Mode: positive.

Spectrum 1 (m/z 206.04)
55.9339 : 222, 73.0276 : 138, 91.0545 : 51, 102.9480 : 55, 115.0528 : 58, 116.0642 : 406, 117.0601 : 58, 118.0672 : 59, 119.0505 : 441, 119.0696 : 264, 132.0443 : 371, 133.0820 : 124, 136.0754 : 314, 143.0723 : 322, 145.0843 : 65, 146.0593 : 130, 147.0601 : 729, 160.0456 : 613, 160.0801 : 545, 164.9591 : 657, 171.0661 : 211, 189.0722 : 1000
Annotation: Reads as siloxane background ion. This scan alone may not settle the call. (p = 0.93) The spectrum may be mixed. Observed at 252 s.

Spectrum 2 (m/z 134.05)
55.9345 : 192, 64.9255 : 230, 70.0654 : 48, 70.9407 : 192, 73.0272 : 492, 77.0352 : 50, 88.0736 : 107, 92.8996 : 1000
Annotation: Reads as inorganic or metal-containing ion. This scan alone may not settle the call. (p = 0.78). Observed at 252 s.

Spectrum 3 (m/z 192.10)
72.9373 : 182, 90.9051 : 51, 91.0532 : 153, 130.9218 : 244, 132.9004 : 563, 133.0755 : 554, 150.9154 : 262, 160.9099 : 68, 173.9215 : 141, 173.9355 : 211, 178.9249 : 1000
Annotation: Reads as inorganic or metal-containing ion. This scan alone may not settle the call. (p = 0.78). Observed at 252 s.

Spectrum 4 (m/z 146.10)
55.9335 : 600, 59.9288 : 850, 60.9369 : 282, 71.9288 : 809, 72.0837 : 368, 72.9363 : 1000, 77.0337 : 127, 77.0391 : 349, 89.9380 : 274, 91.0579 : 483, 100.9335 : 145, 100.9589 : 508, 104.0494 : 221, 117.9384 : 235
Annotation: Reads as inorganic or metal-containing ion. (p = 0.80). Observed at 252 s.

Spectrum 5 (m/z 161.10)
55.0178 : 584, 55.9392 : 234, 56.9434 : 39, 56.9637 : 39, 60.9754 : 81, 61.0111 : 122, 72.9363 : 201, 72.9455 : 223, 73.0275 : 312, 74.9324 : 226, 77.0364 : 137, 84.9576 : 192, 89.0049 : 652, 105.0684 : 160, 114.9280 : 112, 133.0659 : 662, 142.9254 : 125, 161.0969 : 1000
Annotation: Reads as inorganic or metal-containing ion. This scan alone may not settle the call. (p = 0.78). Observed at 253 s.

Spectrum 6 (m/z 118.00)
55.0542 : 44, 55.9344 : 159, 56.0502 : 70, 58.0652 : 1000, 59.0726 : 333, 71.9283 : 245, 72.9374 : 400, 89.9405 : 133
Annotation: Reads as inorganic or metal-containing ion. (p = 0.80). Observed at 253 s.

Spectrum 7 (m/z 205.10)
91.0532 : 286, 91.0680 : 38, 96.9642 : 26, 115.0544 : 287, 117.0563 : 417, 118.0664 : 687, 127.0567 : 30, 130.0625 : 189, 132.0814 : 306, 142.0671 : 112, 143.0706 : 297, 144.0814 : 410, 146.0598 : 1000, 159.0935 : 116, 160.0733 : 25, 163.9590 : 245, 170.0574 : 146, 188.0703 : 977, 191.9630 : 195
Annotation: Fragments with one fitting formula: 115.0544 C9H7+. Observed at 253 s.

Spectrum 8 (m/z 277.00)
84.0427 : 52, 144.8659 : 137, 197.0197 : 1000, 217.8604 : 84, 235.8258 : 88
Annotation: Reads as inorganic or metal-containing ion. This scan alone may not settle the call. (p = 0.78). Observed at 253 s.

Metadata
Source: Mus musculus
Mass spectrometer: ABI Sciex 5600 TripleTOF
Treatment: none (chow diet)
Genotype: wild type
Material: serum
Run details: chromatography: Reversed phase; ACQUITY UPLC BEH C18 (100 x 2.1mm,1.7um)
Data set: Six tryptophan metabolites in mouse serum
